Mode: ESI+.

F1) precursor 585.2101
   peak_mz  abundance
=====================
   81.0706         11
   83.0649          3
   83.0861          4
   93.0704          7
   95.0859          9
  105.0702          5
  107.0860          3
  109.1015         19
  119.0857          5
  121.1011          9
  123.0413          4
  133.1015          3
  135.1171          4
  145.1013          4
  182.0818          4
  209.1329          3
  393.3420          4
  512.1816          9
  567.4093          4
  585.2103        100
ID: Fragments with one fitting formula: 145.1013 C11H13+, 135.1171 C10H15+, 133.1015 C10H13+, 121.1011 C9H13+, 119.0857 C9H11+, 109.1015 C8H13+, 107.0860 C8H11+, 105.0702 C8H9+, 95.0859 C7H11+, 93.0704 C7H9+, 83.0861 C6H11+. Eluted at 14.9 min.

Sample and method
Study organism: Streptomyces
Instrument: Q Exactive
Study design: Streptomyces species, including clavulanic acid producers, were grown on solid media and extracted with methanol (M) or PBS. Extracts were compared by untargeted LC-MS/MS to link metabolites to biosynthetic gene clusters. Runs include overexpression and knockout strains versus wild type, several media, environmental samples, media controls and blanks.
Run details: extract: methanol
Data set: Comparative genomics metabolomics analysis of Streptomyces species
